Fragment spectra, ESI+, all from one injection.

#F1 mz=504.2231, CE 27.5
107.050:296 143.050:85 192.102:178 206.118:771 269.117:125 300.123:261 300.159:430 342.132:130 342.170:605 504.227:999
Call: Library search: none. Ranked ion formulas (unconfirmed): C26H34NO9+ (96% of fragment height). Assuming C26H34NO9+: assigned ions: 342.170 C20H24NO4+, 300.159 C18H22NO3+, 300.123 C17H18NO4+, 269.117 C17H17O3+, 206.118 C12H16NO2+, 192.102 C11H14NO2+, 143.050 C10H7O+, 107.050 C7H7O+. Neutral losses: C6H10O5 to 342.170.

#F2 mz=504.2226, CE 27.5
58.066:99[C3H8N+] 192.102:999[C11H14NO2+] 237.092:22 265.086:83[C17H13O3+] 282.089:23 297.112:89[C18H17O4+] 306.089:27 342.133:80[C19H20NO5+] 342.170:466[C20H24NO4+] 504.225:719[precursor]
Call: Tentative composition C26H34NO9+. Estimated probability 0.73.
Candidates for C26H33NO9 [M+H]+, with the chance of each: COc1cc2c(cc1OC)C1Cc3ccc(OC)c(OC4OC(CO)C(O)C(O)C4O)c3CN1CC2, p=35%; other, p=65%

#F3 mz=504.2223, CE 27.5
151.075:80[C9H11O2+] 165.091:26 176.070:28 178.086:999[C10H12NO2+] 192.102:35 342.170:545[C20H24NO4+] 504.223:662[precursor]
Call: [M+H]+ of C26H33NO9; a weak lead is COc1cc2c(cc1OC)C1Cc3ccc(OC)c(OC4OC(CO)C(O)C(O)C4O)c3CN1CC2 or something close to it. Class: Protoberberine alkaloids and derivatives. Estimated probability 0.51.

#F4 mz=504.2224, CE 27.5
151.075:81[C9H11O2+] 165.091:39 176.071:29 178.086:999[C10H12NO2+] 192.102:34 309.063:49 324.087:189 342.098:38 342.170:610[C20H24NO4+] 504.222:671[precursor]
Call: [M+H]+ of C26H33NO9; a weak lead is COc1cc2c(cc1OC)C1Cc3ccc(OC)c(OC4OC(CO)C(O)C(O)C4O)c3CN1CC2 or something close to it. Class: Protoberberine alkaloids and derivatives. Estimated probability 0.51.

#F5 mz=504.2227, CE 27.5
58.066:483[C3H8N+] 192.102:312[C11H14NO2+] 265.086:396[C17H13O3+] 282.088:89[C17H14O4+•] 297.112:450[C18H17O4+] 299.128:70[C18H19O4+] 306.089:78 342.134:200[C19H20NO5+] 342.172:581 504.225:999[precursor]
Call: The ion is C26H34NO9+. Estimated probability 0.99.
Candidates for C26H34NO9 [M]+, with the chance of each: COc1ccc2c(c1O)-c1c(OC3OC(CO)C(O)C(O)C3O)c(OC)cc3c1C(C2)[N+](C)(C)CC3 (in silico), p=8%; COc1cc2c3c(c1O)-c1c(ccc(OC)c1OC1OC(CO)C(O)C(O)C1O)CC3[N+](C)(C)CC2 (in silico), p=3%; COc1ccc2c(c1O)-c1c(OC)c(OC3OC(CO)C(O)C(O)C3O)cc3c1C(C2)[N+](C)(C)CC3 (in silico), p=3%; other, p=86%

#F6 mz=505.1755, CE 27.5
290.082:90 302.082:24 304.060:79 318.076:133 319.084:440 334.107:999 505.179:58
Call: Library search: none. Ranked ion formulas (unconfirmed): C31H25N2O5+ (100% of fragment height).

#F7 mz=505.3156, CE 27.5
67.055:464[C5H7+] 81.034:324[C5H5O+] 81.071:539[C6H9+] 93.071:371[C7H9+] 95.086:447[C7H11+] 99.045:999[C5H7O2+] 105.070:393[C8H9+] 371.259:399[C24H35O3+] 487.305:413[C29H43O6+ (H2O lost)] 505.315:884[precursor]
Call: Tentative composition C29H45O7+. Estimated probability 0.77.

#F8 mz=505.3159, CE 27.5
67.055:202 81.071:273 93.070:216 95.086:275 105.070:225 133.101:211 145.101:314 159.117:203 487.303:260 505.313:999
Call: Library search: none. No formula scored well. Low-mass fragments fit 159.117 C12H15+, 145.101 C11H13+, 133.101 C10H13+, 105.070 C8H9+, 95.086 C7H11+, 93.070 C7H9+.

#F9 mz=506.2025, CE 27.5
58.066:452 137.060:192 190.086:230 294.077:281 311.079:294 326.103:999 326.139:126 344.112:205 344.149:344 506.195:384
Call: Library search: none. No formula scored well. Neutral losses: C6H10O5 to 344.149, C6H12O6 to 326.139.

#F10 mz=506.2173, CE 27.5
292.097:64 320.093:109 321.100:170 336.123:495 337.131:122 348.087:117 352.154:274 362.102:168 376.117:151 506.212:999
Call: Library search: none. Ranked ion formulas (unconfirmed): C29H32NO7+ (90% of fragment height). Top candidate: [M+H]+ of C29H31NO7. Assuming C29H32NO7+: fragments: 376.117 C22H18NO5+, 362.102 C21H16NO5+, 352.154 C21H22NO4+, 348.087 C20H14NO5+, 336.123 C20H18NO4+, 320.093 C19H14NO4+, 292.097 C18H14NO3+.

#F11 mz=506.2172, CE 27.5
320.092:111[C19H14NO4+] 321.099:70[C19H15NO4+•] 335.114:71[C20H17NO4+•] 336.123:97[C20H18NO4+] 348.086:182[C20H14NO5+] 362.102:225[C21H16NO5+] 376.117:160[C22H18NO5+] 474.191:86[C28H28NO6+ (CH4O lost)] 476.169:50[C27H26NO7+ (C2H6 lost)] 506.216:999[precursor]
Call: Tentative composition C29H32NO7+. Estimated probability 0.81.

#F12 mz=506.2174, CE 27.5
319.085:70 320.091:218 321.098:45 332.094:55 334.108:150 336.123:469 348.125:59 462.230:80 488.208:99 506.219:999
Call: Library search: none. Ranked ion formulas (unconfirmed): C24H37NNaO7S+ (95% of fragment height). Neutral losses: H2O to 488.208.

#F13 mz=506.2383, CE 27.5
58.066:633[C3H8N+] 137.060:231[C8H9O2+] 143.049:92[C10H7O+] 151.075:98[C9H11O2+] 175.075:232[C11H11O2+] 299.128:98[C18H19O4+] 326.103:91 344.149:40[C19H22NO5+] 344.187:238 506.240:999[precursor]
Call: C26H36NO9+; most likely C26H36NO9 as [M]+. No structure assigned. Class: Isoquinolines and derivatives. Estimated probability 0.84.

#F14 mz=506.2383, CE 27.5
58.066:633[C3H8N+] 137.060:231[C8H9O2+] 143.049:92[C10H7O+] 151.075:98[C9H11O2+] 175.075:232[C11H11O2+] 299.128:98[C18H19O4+] 326.103:91 344.149:40[C19H22NO5+] 344.187:238 506.240:999[precursor]
Call: C26H36NO9+; most likely C26H36NO9 as [M]+. No structure assigned. Class: Isoquinolines and derivatives. Estimated probability 0.84.

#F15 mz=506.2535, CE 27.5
292.096:106[C18H14NO3+] 306.077:35 320.091:125[C19H14NO4+] 321.100:315[C19H15NO4+•] 336.123:999[C20H18NO4+] 506.254:622[precursor]
Call: C30H36NO6+; most likely C30H36NO6 as [M]+. No structure assigned. Estimated probability 0.86.

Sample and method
Source given for the study: Coptis chinensis
Instrument: Q Exactive
Project: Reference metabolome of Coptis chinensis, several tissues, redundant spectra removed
